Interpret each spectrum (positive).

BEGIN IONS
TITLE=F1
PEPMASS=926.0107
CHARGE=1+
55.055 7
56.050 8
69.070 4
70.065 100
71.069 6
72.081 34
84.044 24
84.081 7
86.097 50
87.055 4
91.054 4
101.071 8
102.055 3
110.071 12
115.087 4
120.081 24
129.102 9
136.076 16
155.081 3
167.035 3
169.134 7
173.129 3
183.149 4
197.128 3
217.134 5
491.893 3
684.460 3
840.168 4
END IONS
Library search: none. Formula: undetermined. Fragments with one fitting formula: 136.076 C8H10NO+, 129.102 C6H13N2O+, 120.081 C8H10N+, 110.071 C5H8N3+, 101.071 C4H9N2O+, 86.097 C5H12N+, 84.081 C5H10N+, 84.044 C4H6NO+, 72.081 C4H10N+, 70.065 C4H8N+, 56.050 C3H6N+, 55.055 C4H7+. Often a marker: 136.076 (tyrosine immonium), 120.081 (phenylalanine immonium), 86.097 (leucine or isoleucine immonium); isomers are possible. Retention 5.0 min.

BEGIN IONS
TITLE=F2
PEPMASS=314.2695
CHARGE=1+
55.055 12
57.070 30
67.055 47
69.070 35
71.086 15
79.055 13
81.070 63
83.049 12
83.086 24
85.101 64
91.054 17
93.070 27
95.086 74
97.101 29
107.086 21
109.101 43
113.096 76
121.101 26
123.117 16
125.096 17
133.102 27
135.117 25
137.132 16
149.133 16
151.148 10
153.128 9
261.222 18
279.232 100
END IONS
Tentatively the lipid FA 18:2;O (C18H32O3, [M+NH4]+). Estimated probability 0.61. Retention 5.2 min.
Assigned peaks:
- 279.232 C18H31O2+ (loss of H2O + NH3)
- 261.222 C18H29O+ (loss of 2 H2O + NH3)
- 153.128 C10H17O+ (loss of C8H19NO2)
- 151.148 C11H19+ (loss of C7H17NO3)
- 149.133 C11H17+ (loss of C7H19NO3)
- 137.132 C10H17+ (loss of C8H19NO3)
- 135.117 C10H15+ (loss of C8H21NO3)
- 133.102 C10H13+ (loss of C8H23NO3)
- 125.096 C8H13O+ (loss of C10H23NO2)
- 123.117 C9H15+ (loss of C9H21NO3)
- 121.101 C9H13+ (loss of C9H23NO3)
- 113.096 C7H13O+
- 109.101 C8H13+
- 107.086 C8H11+
- 97.101 C7H13+
- 95.086 C7H11+
- 93.070 C7H9+
- 91.054 C7H7+
- 85.101 C6H13+
- 83.086 C6H11+
- 83.049 C5H7O+
- 81.070 C6H9+
- 79.055 C6H7+
- 71.086 C5H11+
- 69.070 C5H9+
- 67.055 C5H7+
- 57.070 C4H9+
- 55.055 C4H7+

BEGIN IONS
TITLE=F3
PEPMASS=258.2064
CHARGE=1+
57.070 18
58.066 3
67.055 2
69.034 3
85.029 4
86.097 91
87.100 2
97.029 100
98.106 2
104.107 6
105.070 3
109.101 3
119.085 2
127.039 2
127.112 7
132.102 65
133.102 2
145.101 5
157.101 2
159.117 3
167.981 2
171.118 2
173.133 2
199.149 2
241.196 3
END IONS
Tentatively Leu-C8:0, CCCCCCCC(=O)NC(CC(C)C)C(=O)O or a related isomer (C14H27NO3, [M+H]+). Likely class: Carboxylic acids and derivatives. Estimated probability 0.55. Retention 5.3 min.
Structure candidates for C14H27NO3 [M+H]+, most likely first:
- Leu-C8:0, CCCCCCCC(=O)NC(CC(C)C)C(=O)O 0.55
- none of these 0.45
Assigned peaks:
- 145.101 C11H13+ (loss of C3H15NO3)
- 132.102 C6H14NO2+ (loss of C8H14O)
- 127.112 C8H15O+ (loss of C6H13NO2)
- 104.107 C5H14NO+ (loss of C9H14O2)
- 97.029 C5H5O2+ (loss of C9H23NO)
- 86.097 C5H12N+ (loss of C9H16O3)
- 85.029 C4H5O2+ (loss of C10H23NO)
- 57.070 C4H9+

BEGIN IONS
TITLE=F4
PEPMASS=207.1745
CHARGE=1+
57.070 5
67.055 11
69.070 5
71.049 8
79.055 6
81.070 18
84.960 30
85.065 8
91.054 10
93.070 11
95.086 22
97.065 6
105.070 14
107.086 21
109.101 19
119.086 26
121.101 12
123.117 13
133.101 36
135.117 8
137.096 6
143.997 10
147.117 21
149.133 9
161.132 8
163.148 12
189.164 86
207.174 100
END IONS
Ion C14H23O+, likely [M+H]+ of C14H22O; structure open. Estimated probability 0.75. Retention 5.3 min.
Assigned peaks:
- 207.174 C14H23O+ precursor
- 189.164 C14H21+ (loss of H2O)
- 163.148 C12H19+ (loss of C2H4O)
- 161.132 C12H17+ (loss of C2H6O)
- 149.133 C11H17+ (loss of C3H6O)
- 147.117 C11H15+ (loss of C3H8O)
- 137.096 C9H13O+ (loss of C5H10)
- 135.117 C10H15+ (loss of C4H8O)
- 133.101 C10H13+ (loss of C4H10O)
- 123.117 C9H15+ (loss of C5H8O)
- 121.101 C9H13+ (loss of C5H10O)
- 119.086 C9H11+ (loss of C5H12O)
- 109.101 C8H13+ (loss of C6H10O)
- 107.086 C8H11+ (loss of C6H12O)
- 105.070 C8H9+ (loss of C6H14O)
- 97.065 C6H9O+ (loss of C8H14)
- 95.086 C7H11+ (loss of C7H12O)
- 93.070 C7H9+ (loss of C7H14O)
- 91.054 C7H7+ (loss of C7H16O)
- 85.065 C5H9O+ (loss of C9H14)
- 81.070 C6H9+ (loss of C8H14O)
- 79.055 C6H7+ (loss of C8H16O)
- 71.049 C4H7O+ (loss of C10H16)
- 69.070 C5H9+ (loss of C9H14O)
- 67.055 C5H7+ (loss of C9H16O)
- 57.070 C4H9+ (loss of C10H14O)

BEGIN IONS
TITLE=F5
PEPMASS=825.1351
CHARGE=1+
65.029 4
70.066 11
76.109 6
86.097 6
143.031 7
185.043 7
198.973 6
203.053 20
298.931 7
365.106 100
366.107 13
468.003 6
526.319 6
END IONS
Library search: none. Formula: undetermined. Fragments with one fitting formula: 86.097 C5H12N+, 70.066 C4H8N+. Retention 5.4 min.

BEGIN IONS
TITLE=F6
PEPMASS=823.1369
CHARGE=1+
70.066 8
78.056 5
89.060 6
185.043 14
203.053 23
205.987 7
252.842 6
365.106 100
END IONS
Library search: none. Formula: undetermined. Fragments with one fitting formula: 89.060 C4H9O2+, 70.066 C4H8N+. Retention 5.5 min.

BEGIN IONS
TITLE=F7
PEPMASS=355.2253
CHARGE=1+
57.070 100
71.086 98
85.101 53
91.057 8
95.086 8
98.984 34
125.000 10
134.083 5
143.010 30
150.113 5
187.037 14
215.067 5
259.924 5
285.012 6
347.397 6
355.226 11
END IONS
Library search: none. Formula candidates: C21H32NaO3+ (70% of fragment height); C16H36O6P+ (70% of fragment height). Fragments with one fitting formula: 85.101 C6H13+, 71.086 C5H11+, 57.070 C4H9+. Retention 5.6 min.

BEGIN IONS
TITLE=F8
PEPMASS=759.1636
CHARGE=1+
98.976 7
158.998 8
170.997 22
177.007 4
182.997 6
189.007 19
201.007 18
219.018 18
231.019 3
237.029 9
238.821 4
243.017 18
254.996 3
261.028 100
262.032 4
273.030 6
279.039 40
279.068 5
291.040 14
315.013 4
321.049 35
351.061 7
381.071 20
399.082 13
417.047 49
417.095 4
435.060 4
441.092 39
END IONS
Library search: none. Formula: undetermined. Retention 5.7 min.

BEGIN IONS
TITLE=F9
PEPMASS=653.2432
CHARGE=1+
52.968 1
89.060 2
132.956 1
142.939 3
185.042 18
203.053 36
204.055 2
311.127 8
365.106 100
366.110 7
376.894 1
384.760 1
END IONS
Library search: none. Formula candidates: C30H38N4NaO11+ (82% of fragment height). Retention 5.7 min.

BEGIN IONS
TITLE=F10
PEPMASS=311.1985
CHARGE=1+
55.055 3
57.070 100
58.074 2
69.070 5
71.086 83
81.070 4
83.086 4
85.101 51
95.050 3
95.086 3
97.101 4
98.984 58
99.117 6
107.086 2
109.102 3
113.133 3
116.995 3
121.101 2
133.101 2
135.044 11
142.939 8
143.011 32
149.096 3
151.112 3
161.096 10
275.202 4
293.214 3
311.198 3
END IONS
Ion C14H32O5P+, likely [M+H]+ of C14H31O5P; structure open. Likely class: Organic phosphoric acids and derivatives. Estimated probability 0.90. Retention 5.8 min.
Assigned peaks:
- 311.198 C14H32O5P+ precursor
- 161.096 C11H13O+ (loss of C3H19O4P)
- 143.011 C2H8O5P+ (loss of C12H24)
- 99.117 C7H15+
- 98.984 H4O4P+
- 97.101 C7H13+
- 85.101 C6H13+
- 81.070 C6H9+
- 71.086 C5H11+
- 69.070 C5H9+
- 57.070 C4H9+

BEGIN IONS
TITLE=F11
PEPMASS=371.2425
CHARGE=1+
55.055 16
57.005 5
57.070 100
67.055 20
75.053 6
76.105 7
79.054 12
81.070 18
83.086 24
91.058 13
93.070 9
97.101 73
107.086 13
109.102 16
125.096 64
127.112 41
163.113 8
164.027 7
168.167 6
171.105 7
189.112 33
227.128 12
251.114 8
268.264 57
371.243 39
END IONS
Ion formula probably C20H35O6+. Retention 5.9 min.
Assigned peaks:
- 371.243 C20H35O6+ precursor
- 227.128 C12H19O4+ (loss of C8H16O2)
- 189.112 C9H17O4+ (loss of C11H18O2)
- 127.112 C8H15O+
- 125.096 C8H13O+
- 109.102 C8H13+
- 107.086 C8H11+
- 97.101 C7H13+
- 93.070 C7H9+
- 83.086 C6H11+
- 81.070 C6H9+
- 79.054 C6H7+
- 67.055 C5H7+
- 57.070 C4H9+
- 55.055 C4H7+

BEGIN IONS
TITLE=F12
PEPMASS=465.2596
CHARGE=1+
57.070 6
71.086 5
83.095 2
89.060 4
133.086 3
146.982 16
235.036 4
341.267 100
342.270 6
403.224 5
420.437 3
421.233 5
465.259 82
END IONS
Tentatively CCCCCCCCCCCCOCCOCCOCCOCCOP(=O)(O)O or a related isomer (C20H43O8P, [M+Na]+). Estimated probability 0.64. Retention 5.9 min.
Structure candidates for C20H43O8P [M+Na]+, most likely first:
- CCCCCCCCCCCCOCCOCCOCCOCCOP(=O)(O)O 0.64
- none of these 0.36
Assigned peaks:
- 465.259 C20H43NaO8P+ precursor
- 421.233 C18H39NaO7P+ (loss of C2H4O)
- 341.267 C18H38NaO4+ (loss of C2H5O4P)
- 146.982 C2H5NaO4P+
- 71.086 C5H11+
- 57.070 C4H9+

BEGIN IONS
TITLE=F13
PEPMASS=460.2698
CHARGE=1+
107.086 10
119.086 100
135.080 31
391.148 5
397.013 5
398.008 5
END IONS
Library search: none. Formula candidates: C26H38NO6+ (74% of fragment height). Under C26H38NO6+: assigned ions: 135.080 C9H11O+, 119.086 C9H11+, 107.086 C8H11+. Retention 6.0 min.

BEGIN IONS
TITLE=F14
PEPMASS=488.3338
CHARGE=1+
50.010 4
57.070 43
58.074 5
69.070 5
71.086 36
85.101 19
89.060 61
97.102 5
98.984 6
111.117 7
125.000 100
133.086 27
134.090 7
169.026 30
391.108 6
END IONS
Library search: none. Formula: undetermined. Fragments with one fitting formula: 133.086 C6H13O3+, 111.117 C8H15+, 89.060 C4H9O2+, 85.101 C6H13+, 71.086 C5H11+, 69.070 C5H9+, 57.070 C4H9+. Often a marker: 133.086 (polyethylene glycol unit), 89.060 (polyethylene glycol unit); isomers are possible. Retention 6.1 min.

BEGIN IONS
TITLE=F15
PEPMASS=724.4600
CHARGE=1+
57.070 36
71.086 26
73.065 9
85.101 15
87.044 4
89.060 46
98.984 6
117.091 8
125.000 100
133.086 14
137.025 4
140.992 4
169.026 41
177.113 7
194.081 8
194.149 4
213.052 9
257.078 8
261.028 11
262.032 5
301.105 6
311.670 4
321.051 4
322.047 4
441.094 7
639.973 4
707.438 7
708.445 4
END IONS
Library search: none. Formula: undetermined. Fragments with one fitting formula: 133.086 C6H13O3+, 117.091 C6H13O2+, 89.060 C4H9O2+, 85.101 C6H13+, 73.065 C4H9O+, 71.086 C5H11+, 57.070 C4H9+. Often a marker: 89.060 (polyethylene glycol unit); isomers are possible. Retention 6.4 min.

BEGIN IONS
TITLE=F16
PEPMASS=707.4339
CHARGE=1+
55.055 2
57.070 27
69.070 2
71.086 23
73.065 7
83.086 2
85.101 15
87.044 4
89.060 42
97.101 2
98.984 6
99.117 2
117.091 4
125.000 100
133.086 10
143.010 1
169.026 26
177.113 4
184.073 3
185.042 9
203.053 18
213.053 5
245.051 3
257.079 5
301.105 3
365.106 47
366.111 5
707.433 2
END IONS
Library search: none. Formula candidates: C37H64NaO11+ (100% of fragment height). Fragments with one fitting formula: 133.086 C6H13O3+, 89.060 C4H9O2+, 85.101 C6H13+, 73.065 C4H9O+, 71.086 C5H11+, 57.070 C4H9+. Often a marker: 89.060 (polyethylene glycol unit); isomers are possible. Retention 6.4 min.

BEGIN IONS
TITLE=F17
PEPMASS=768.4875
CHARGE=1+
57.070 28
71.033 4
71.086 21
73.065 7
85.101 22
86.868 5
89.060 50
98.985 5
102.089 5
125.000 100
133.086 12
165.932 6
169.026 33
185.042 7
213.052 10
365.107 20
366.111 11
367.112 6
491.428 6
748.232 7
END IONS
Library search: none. Formula: undetermined. Fragments with one fitting formula: 133.086 C6H13O3+, 89.060 C4H9O2+, 85.101 C6H13+, 73.065 C4H9O+, 71.086 C5H11+, 57.070 C4H9+. Often a marker: 89.060 (polyethylene glycol unit); isomers are possible. Retention 6.4 min.

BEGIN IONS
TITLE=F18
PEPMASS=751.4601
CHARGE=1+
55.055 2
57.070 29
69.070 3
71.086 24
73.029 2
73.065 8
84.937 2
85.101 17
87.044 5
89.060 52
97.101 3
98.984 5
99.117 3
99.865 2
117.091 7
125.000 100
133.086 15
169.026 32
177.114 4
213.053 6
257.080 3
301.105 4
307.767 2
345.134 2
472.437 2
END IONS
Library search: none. Formula candidates: C39H68NaO12+ (94% of fragment height). Fragments with one fitting formula: 133.086 C6H13O3+, 117.091 C6H13O2+, 89.060 C4H9O2+, 85.101 C6H13+, 73.065 C4H9O+, 71.086 C5H11+, 57.070 C4H9+. Often a marker: 89.060 (polyethylene glycol unit); isomers are possible. Retention 6.4 min.

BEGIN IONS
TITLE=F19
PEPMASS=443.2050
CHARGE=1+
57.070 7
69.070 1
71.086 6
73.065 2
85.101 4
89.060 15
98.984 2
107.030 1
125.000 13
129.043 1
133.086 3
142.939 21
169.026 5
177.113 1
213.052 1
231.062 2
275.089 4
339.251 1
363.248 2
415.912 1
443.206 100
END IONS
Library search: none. Formula: undetermined. Neutral losses: SO3 to 363.248. Fragments with one fitting formula: 133.086 C6H13O3+, 89.060 C4H9O2+, 85.101 C6H13+, 73.065 C4H9O+, 71.086 C5H11+, 57.070 C4H9+. Often a marker: 133.086 (polyethylene glycol unit), 89.060 (polyethylene glycol unit); isomers are possible. Retention 6.4 min.

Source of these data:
Mass spectrometer: Q Exactive
Sample: run type: medium control
Study: Cheese culture extracts 20190516
